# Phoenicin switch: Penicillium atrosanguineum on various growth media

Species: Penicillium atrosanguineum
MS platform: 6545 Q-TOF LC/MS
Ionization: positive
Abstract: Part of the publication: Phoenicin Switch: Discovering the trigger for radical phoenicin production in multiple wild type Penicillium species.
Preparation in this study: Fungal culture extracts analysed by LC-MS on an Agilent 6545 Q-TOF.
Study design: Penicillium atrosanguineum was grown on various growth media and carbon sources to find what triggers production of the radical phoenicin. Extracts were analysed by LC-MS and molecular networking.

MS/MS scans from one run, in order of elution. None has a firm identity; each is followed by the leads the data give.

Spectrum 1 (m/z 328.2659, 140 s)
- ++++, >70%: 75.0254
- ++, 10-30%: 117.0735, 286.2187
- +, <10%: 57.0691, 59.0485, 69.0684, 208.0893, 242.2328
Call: Candidate ion formulas, none certain: C19H38NOS+, score 0.27. Neutral losses: C3H6 to 286.2187. Low-mass fragments fit 57.0691 C4H9+.

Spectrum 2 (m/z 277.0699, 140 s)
- ++++, >70%: 231.0646 [C13H11O4+ (CH2O2 lost)], 259.0573
- +++, 30-70%: 175.0757 [C11H11O2+ (C3H2O4 lost)], 191.0332 [C10H7O4+ (C4H6O2 lost)], 203.0710 [C12H11O3+ (C2H2O3 lost)]
- ++, 10-30%: 147.0815, 156.0804, 157.0623, 185.0583 [C12H9O2+ (C2H4O4 lost)], 213.0543 [C13H9O3+ (CH2O2 + H2O lost)]
- +, <10%: 69.0331 [C4H5O+], 144.0543, 160.0493, 241.0541
Call: Likely formula C14H12O6 ([M+H]+, ion C14H13O6+). Estimated probability 0.95.

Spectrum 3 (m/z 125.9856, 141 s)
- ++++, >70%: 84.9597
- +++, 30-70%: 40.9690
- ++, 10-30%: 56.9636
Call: Likely inorganic or metal-containing ion. Estimated probability 0.80.

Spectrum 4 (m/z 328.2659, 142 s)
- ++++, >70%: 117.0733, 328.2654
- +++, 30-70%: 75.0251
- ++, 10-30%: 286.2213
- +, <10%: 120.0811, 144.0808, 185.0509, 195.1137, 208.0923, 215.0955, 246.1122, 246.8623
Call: Candidate ion formulas, none certain: C19H38NOS+, score 0.23.

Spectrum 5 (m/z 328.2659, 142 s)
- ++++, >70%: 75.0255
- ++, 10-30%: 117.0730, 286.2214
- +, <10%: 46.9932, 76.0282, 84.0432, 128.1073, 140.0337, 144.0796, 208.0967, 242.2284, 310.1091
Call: Candidate ion formulas, none certain: C19H38NOS+, score 0.22. Low-mass fragments fit 128.1073 C7H14NO+.

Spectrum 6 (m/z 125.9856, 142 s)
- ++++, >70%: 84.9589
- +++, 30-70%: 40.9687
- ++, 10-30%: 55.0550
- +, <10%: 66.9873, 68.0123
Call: Likely inorganic or metal-containing ion. A better scan would help confirm this. Estimated probability 0.77.

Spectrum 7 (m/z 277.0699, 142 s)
- ++++, >70%: 259.0591 [C14H11O5+ (H2O lost)]
- +++, 30-70%: 231.0627
- ++, 10-30%: 203.0672, 277.0714 [precursor]
- +, <10%: 84.0810, 147.0775, 161.0594 [C10H9O2+ (C4H4O4 lost)], 194.0821, 213.0527, 231.0890, 233.0699, 241.0517, 249.0806, 260.0926
Call: Best ion formula, uncertain: C14H13O6+. A better scan would help confirm this. Estimated probability 0.79.

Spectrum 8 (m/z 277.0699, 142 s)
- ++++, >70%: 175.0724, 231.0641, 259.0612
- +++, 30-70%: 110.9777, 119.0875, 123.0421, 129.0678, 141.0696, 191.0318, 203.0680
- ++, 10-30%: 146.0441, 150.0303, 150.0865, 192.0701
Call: Best ion formula, uncertain: C14H13O6+. A better scan would help confirm this. Much of the strong signal is not assigned to this ion.

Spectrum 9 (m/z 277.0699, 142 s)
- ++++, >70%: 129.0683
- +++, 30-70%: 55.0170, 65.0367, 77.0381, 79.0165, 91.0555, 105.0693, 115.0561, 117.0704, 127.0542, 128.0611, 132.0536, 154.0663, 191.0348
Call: The ion is C14H13O6+. A better scan would help confirm this.

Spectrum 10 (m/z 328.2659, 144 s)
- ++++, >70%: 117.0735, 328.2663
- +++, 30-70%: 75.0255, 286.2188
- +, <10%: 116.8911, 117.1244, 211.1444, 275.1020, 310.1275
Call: Candidate ion formulas, none certain: C19H38NOS+, score 0.26. Neutral losses: C3H6 to 286.2188.

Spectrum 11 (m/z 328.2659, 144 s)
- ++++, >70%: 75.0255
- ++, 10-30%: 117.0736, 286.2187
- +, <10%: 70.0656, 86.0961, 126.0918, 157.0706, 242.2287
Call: Candidate ion formulas, none certain: C19H38NOS+, score 0.34. Neutral losses: C3H6 to 286.2187.

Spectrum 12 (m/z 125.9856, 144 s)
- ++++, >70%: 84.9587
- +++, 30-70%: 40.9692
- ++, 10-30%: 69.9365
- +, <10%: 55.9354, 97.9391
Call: Likely inorganic or metal-containing ion. Estimated probability 0.80.

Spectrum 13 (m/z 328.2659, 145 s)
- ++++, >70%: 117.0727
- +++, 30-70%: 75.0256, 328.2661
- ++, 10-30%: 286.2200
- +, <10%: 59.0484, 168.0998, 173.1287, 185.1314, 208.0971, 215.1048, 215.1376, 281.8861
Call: Candidate ion formulas, none certain: C19H38NOS+, score 0.32. Neutral losses: C3H6 to 286.2200. Low-mass fragments fit 59.0484 C3H7O+.

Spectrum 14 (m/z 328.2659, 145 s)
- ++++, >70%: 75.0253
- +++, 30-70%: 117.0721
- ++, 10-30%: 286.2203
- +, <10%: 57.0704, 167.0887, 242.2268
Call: Candidate ion formulas, none certain: C19H38NOS+, score 0.29. Neutral losses: C3H6 to 286.2203. Low-mass fragments fit 57.0704 C4H9+.

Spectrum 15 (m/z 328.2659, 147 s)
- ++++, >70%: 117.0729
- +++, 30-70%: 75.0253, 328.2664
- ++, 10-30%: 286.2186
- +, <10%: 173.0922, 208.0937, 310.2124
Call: Candidate ion formulas, none certain: C19H38NOS+, score 0.30. Neutral losses: C3H6 to 286.2186.

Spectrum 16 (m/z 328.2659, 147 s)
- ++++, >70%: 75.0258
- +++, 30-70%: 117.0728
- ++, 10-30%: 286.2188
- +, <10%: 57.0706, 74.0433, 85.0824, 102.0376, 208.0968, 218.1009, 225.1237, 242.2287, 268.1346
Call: Candidate ion formulas, none certain: C19H38NOS+, score 0.32. Neutral losses: C3H6 to 286.2188.

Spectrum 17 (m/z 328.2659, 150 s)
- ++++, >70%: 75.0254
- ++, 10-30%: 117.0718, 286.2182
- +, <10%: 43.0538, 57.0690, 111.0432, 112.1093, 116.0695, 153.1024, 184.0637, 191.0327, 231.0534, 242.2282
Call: Candidate ion formulas, none certain: C19H38NOS+, score 0.27. Neutral losses: C3H6 to 286.2182. Low-mass fragments fit 43.0538 C3H7+.

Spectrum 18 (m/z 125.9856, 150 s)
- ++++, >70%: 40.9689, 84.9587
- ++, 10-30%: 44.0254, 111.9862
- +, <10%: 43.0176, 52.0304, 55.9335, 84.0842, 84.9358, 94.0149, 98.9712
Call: Likely inorganic or metal-containing ion. Estimated probability 0.80.

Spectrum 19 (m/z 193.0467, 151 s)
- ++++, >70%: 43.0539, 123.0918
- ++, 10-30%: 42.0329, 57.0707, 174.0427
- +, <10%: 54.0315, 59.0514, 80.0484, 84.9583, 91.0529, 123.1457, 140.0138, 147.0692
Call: Best ion formula, uncertain: C8H10NaO4+. Another ion of the same compound would help confirm this. Much of the strong signal is not assigned to this ion.

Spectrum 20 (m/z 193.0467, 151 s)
- ++++, >70%: 41.0378 [C3H5+ (C5H5NaO4 lost)], 43.0536 [C3H7+ (C5H3NaO4 lost)]
- +++, 30-70%: 42.0329, 123.0898
- ++, 10-30%: 55.0524, 132.0692
Call: Likely formula C8H10O4 ([M+Na]+, ion C8H10NaO4+). Another ion of the same compound would help confirm this. Estimated probability 0.81.

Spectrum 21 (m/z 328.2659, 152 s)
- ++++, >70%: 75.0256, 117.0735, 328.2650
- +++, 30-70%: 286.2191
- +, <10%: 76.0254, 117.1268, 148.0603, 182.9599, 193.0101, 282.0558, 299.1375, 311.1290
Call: Candidate ion formulas, none certain: C19H38NOS+, score 0.25. Neutral losses: C3H6 to 286.2191.

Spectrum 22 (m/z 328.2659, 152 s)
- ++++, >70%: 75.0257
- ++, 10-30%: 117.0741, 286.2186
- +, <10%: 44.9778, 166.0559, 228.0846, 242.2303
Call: Candidate ion formulas, none certain: C19H38NOS+, score 0.17. Neutral losses: C3H6 to 286.2186.

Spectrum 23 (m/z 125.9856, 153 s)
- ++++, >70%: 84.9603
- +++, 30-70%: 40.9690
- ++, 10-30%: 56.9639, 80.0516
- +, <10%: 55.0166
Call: Likely inorganic or metal-containing ion. Estimated probability 0.80.

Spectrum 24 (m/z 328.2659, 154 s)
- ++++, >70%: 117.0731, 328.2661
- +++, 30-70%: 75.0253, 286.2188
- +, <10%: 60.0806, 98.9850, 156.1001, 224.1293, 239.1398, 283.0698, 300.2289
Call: Candidate ion formulas, none certain: C19H38NOS+, score 0.28. Neutral losses: C3H6 to 286.2188.

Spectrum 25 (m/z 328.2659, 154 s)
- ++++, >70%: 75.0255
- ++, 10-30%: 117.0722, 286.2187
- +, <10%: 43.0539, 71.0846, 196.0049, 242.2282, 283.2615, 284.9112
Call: Candidate ion formulas, none certain: C19H38NOS+, score 0.30. Neutral losses: C3H6 to 286.2187.

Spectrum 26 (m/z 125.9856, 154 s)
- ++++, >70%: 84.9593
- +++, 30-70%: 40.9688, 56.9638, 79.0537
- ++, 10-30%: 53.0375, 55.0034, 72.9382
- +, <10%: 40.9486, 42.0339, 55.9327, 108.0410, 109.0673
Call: Likely inorganic or metal-containing ion. Estimated probability 0.80.

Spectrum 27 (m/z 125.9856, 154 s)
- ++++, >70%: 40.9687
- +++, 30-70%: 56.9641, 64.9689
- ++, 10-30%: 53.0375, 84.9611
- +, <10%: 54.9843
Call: Likely inorganic or metal-containing ion. Estimated probability 0.80.

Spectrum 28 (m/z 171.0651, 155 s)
- ++++, >70%: 43.0168 [C2H3O+ (C6H8O3 lost)], 81.0326 [C5H5O+ (C3H6O3 lost)]
- +++, 30-70%: 44.0244, 52.0299, 53.0400, 55.0166 [C3H3O+ (C5H8O3 lost)], 69.0337 [C4H5O+ (C4H6O3 lost)], 70.9856, 77.0048, 77.0381 [C6H5+ (C2H6O4 lost)], 85.0285 [C4H5O2+ (C4H6O2 lost)], 94.0655, 111.0088, 142.0660
Call: Likely formula C8H10O4 ([M+H]+, ion C8H11O4+). Estimated probability 0.80.

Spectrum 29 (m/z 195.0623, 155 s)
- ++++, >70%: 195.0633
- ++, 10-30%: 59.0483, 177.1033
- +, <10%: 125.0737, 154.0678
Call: Best ion formula, uncertain: C8H12NaO4+.
